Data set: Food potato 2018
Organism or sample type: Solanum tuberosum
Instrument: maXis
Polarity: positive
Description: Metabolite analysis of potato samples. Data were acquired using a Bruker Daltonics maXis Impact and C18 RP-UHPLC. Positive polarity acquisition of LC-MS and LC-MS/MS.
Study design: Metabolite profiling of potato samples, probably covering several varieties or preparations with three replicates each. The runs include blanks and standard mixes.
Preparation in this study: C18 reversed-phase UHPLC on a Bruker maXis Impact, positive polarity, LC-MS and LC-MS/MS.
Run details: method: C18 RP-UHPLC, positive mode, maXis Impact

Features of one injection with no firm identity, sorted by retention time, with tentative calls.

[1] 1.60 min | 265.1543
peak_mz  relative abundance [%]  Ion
103.054  20  C8H7+
120.081  100  C8H10N+
121.082  11
123.044  5  C7H7O2+
Result: Tentatively Phenylalanylvaline, CC(C)C(NC(=O)C(N)Cc1ccccc1)C(=O)O or a related isomer (C14H20N2O3, [M+H]+). Likely class: Carboxylic acids and derivatives.
Chance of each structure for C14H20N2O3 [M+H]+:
Phenylalanylvaline, CC(C)C(NC(=O)C(N)Cc1ccccc1)C(=O)O: 0.67
something else: 0.33

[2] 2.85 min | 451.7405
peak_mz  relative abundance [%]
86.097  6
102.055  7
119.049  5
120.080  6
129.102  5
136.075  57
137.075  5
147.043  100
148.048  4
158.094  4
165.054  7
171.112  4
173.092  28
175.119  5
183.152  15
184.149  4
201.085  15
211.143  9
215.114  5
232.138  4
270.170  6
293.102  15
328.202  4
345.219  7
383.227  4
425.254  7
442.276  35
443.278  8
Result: Low-mass fragments fit 102.055 C4H8NO2+, 86.097 C5H12N+.

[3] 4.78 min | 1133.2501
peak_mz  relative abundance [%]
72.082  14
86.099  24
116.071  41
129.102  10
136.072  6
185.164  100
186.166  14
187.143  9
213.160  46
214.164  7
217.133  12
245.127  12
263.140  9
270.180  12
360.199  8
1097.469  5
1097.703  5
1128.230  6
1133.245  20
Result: Low-mass fragments fit 116.071 C5H10NO2+, 72.082 C4H10N+.

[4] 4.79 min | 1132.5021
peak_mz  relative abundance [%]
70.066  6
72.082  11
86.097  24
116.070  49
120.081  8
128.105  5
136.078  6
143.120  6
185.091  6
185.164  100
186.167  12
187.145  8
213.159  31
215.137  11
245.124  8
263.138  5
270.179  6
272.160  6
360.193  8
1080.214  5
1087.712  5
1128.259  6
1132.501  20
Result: Low-mass fragments fit 120.081 C8H10N+, 116.070 C5H10NO2+, 86.097 C5H12N+, 72.082 C4H10N+, 70.066 C4H8N+.

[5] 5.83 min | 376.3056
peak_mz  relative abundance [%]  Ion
83.086  3
89.060  7
91.055  6  C7H7+
93.068  8
95.086  19  C7H11+
97.065  5  C6H9O+
97.102  6  C7H13+
107.086  25  C8H11+
109.101  17  C8H13+
111.080  6  C7H11O+
119.084  14  C9H11+
121.102  17
123.119  4
125.096  10  C8H13O+
133.084  3
133.101  5  C10H13+
135.116  100  C10H15+
136.121  6
149.133  11  C11H17+
150.140  4
151.097  15  C6H15O4+
153.126  20  C10H17O+
167.146  3
191.180  13  C14H23+
209.189  13
Result: Likely formula C20H38O5 ([M+NH4]+, ion C20H42NO5+).

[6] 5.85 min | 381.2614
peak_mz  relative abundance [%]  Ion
171.062  31  C6H12NaO4+
172.062  3
173.080  8  C8H13O4+
174.082  1
319.227  2
321.237  1
381.261  100  precursor
Result: Tentative composition C20H38NaO5+.
